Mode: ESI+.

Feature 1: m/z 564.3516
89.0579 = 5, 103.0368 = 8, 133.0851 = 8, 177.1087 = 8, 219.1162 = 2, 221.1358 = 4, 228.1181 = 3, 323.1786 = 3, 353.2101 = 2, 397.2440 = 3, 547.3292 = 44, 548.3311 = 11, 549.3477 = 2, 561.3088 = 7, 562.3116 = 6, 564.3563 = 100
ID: Likely dodecaethylene glycol, OCCOCCOCCOCCOCCOCCOCCOCCOCCOCCOCCOCCO (C24H50O13, [M+NH4]+). A better scan would help confirm this. Estimated probability 0.79. Retention 2.9 min.
Candidates for C24H50O13 [M+NH4]+, with the chance of each: dodecaethylene glycol, OCCOCCOCCOCCOCCOCCOCCOCCOCCOCCOCCOCCO (0.79); something else (0.21)
Assigned peaks: 564.3563: precursor; 547.3292: C24H51O13+ loss of NH3; 221.1358: C10H21O5+ from *CCOCCOCCOCCOCCO; 219.1162: C17H15+; 133.0851: C6H13O3+ from *CCOCCOCCO; 89.0579: C4H9O2+ from *CCOCCO

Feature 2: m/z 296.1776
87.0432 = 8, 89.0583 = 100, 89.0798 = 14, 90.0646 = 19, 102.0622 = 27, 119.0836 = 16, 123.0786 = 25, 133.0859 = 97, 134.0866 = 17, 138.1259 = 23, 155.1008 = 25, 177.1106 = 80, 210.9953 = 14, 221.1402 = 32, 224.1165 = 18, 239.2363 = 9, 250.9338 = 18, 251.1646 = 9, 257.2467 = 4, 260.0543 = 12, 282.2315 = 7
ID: By mass alone: 89.0583 C4H9O2+, 87.0432 C4H7O2+. Possible markers: 89.0583 (polyethylene glycol unit). No formula scored well. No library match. Retention 2.9 min.

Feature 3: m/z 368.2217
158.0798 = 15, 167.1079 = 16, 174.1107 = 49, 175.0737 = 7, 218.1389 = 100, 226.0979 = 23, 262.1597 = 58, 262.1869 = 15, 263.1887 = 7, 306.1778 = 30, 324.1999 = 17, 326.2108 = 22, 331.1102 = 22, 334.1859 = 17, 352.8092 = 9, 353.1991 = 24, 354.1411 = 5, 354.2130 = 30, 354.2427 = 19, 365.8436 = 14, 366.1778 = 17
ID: Tentative composition C20H34NO3S+. This ion alone may not settle the call. Estimated probability 0.57. Retention 2.4 min.
Assigned peaks: 354.2130: C19H32NO3S+ loss of CH2; 334.1859: C19H28NO2S+ loss of CH6O; 326.2108: C18H32NO2S+ loss of C2H2O; 324.1999: C18H30NO2S+ loss of C2H4O; 175.0737: C11H11O2+; 174.1107: C8H16NO3+; 167.1079: C10H15O2+; 158.0798: C7H12NO3+

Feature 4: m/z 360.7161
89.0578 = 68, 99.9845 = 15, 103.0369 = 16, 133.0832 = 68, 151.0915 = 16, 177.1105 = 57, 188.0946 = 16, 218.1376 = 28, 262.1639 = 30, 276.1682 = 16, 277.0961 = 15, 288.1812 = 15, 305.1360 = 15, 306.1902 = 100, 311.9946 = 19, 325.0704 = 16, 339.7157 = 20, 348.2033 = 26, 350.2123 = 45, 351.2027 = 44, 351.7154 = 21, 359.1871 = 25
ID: By mass alone: 103.0369 C4H7O3+, 89.0578 C4H9O2+. Possible markers: 89.0578 (polyethylene glycol unit). No formula scored well. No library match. Retention 3.1 min.

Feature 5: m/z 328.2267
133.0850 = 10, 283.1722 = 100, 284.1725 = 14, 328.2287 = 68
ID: Candidate ion formulas, none certain: C21H30NO2+ (38% of fragment height). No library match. Retention 2.2 min.

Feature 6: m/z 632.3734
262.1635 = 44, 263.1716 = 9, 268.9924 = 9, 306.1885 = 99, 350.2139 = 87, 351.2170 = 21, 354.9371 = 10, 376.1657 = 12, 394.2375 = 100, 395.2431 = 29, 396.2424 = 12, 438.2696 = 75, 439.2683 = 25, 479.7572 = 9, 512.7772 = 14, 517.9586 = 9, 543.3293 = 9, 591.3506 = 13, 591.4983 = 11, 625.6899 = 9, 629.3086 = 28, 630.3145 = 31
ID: Candidate ion formulas, none certain: C35H55NO7P+ (77% of fragment height). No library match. Retention 2.9 min.

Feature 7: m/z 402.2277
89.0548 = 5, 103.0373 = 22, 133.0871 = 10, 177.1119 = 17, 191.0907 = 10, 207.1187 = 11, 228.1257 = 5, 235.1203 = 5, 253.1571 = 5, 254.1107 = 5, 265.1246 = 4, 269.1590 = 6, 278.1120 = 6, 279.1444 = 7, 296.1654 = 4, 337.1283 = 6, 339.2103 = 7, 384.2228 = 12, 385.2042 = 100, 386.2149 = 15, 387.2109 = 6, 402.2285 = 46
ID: Mass differences fit NH3 to 385.2042. By mass alone: 103.0373 C4H7O3+. No formula scored well. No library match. Retention 2.4 min.

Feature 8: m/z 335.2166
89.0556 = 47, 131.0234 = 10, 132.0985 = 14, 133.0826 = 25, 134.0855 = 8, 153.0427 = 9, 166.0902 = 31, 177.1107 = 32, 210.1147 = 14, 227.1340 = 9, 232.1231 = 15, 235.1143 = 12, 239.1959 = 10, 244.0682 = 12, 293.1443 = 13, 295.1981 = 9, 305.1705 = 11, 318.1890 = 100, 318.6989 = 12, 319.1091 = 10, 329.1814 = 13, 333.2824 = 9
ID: Mass differences fit NH3 to 318.1890. No formula scored well. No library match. Retention 3.0 min.

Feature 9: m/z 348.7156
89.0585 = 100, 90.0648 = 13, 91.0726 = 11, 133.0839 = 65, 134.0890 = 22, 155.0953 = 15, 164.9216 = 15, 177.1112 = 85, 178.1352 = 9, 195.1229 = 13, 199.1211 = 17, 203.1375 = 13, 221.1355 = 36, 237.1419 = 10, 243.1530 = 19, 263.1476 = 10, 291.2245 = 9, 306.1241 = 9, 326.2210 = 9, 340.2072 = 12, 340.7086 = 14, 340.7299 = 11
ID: By mass alone: 89.0585 C4H9O2+. Possible markers: 89.0585 (polyethylene glycol unit). No formula scored well. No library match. Retention 3.1 min.

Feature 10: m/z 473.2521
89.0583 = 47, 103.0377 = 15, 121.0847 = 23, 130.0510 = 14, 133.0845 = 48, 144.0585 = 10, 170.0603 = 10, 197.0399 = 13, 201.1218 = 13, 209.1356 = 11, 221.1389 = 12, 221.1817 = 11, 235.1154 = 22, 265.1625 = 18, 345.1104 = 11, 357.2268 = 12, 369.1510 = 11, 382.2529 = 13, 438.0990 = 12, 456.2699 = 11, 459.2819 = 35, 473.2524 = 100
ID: By mass alone: 121.0847 C5H13O3+, 103.0377 C4H7O3+, 89.0583 C4H9O2+. Possible markers: 89.0583 (polyethylene glycol unit). No formula scored well. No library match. Retention 2.7 min.

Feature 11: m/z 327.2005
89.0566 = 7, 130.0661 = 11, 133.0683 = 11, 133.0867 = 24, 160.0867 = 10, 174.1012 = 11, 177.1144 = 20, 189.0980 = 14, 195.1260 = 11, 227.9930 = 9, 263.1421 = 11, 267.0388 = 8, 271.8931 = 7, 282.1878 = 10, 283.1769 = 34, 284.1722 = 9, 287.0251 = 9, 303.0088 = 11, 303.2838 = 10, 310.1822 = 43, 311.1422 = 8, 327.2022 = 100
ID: The ion is C14H31O8+. A better scan would help confirm this. Retention 2.2 min.

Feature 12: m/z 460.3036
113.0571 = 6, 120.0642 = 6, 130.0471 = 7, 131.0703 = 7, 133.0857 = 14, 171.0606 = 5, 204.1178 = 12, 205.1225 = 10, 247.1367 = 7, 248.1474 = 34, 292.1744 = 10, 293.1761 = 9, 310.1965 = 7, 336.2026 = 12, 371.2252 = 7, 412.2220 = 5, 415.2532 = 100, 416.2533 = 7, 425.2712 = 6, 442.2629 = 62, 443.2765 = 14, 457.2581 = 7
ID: Mass differences fit NH3 to 443.2765. By mass alone: 120.0642 C4H10NO3+. No formula scored well. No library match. Retention 2.5 min.

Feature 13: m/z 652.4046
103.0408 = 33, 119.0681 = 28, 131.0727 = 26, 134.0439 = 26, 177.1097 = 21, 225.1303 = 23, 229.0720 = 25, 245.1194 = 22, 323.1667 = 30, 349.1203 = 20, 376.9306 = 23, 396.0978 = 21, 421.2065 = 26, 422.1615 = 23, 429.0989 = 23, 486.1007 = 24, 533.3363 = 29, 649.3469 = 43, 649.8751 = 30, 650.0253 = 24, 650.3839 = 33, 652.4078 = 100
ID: Tentative composition C28H62NO15+. A better scan would help confirm this. Much of the strong signal is not assigned to this ion. Retention 3.1 min.

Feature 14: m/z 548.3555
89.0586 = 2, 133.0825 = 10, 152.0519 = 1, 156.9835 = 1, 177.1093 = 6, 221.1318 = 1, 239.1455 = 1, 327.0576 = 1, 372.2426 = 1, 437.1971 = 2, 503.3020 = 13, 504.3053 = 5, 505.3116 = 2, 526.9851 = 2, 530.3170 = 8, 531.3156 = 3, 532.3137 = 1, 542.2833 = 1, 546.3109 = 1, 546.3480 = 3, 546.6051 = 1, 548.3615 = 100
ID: Mass differences fit C2H7N to 503.3020. By mass alone: 89.0586 C4H9O2+. Possible markers: 89.0586 (polyethylene glycol unit). No formula scored well. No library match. Retention 2.8 min.

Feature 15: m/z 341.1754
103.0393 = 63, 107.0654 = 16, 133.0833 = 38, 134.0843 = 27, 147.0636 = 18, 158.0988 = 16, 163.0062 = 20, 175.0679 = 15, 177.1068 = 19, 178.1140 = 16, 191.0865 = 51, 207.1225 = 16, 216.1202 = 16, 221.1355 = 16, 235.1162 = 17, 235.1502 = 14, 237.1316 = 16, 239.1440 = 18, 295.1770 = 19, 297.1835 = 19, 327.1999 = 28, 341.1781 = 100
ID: Mass differences fit CO2 to 297.1835. No formula scored well. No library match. Retention 2.4 min.

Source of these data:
Sample origin: Homo sapiens
MS platform: maXis
Study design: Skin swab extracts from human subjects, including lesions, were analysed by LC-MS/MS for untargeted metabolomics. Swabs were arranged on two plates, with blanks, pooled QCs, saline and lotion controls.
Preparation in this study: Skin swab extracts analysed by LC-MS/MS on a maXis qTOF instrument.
Run details: material: skin swab extract
Project: skin swabs
Repository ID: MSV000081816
